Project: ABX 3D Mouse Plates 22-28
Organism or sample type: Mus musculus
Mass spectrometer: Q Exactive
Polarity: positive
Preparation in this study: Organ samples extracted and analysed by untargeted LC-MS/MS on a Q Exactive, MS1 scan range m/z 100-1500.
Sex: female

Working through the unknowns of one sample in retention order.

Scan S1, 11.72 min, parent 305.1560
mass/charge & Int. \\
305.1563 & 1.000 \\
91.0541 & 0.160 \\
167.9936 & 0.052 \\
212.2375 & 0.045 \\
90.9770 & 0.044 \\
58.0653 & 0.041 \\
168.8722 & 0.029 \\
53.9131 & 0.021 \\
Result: Composition C12H26NaO7+; not identified further. This ion alone may not settle the call.

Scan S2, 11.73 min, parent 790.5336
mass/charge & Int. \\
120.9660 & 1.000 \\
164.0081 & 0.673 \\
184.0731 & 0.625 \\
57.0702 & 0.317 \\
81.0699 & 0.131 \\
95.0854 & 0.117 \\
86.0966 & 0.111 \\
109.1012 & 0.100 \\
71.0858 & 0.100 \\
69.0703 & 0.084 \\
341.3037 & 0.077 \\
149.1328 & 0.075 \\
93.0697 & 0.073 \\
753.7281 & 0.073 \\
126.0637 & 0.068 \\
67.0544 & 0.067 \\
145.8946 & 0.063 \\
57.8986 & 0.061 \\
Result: Best ion formula, uncertain: C43H78NNaO8P+. Likely class: Glycerophospholipids.
Assigned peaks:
57.0702: C4H9+
67.0544: C5H7+
69.0703: C5H9+
71.0858: C5H11+
81.0699: C6H9+
86.0966: C5H12N+
93.0697: C7H9+
95.0854: C7H11+
109.1012: C8H13+
149.1328: C11H17+
164.0081: C2H8NNaO4P+
341.3037: C21H41O3+

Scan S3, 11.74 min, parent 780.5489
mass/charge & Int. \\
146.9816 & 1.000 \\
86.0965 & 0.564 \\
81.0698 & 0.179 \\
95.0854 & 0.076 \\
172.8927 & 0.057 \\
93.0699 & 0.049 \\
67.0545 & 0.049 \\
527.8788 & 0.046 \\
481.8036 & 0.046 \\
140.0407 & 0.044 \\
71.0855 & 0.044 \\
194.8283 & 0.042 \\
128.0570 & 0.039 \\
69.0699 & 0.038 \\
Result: C42H80NNaO8P+; most likely C42H80NO8P as [M+Na]+. No structure assigned. Likely class: Glycerophospholipids.
Assigned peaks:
67.0545: C5H7+
71.0855: C5H11+
81.0698: C6H9+
86.0965: C5H12N+
93.0699: C7H9+
95.0854: C7H11+
146.9816: C2H5NaO4P+
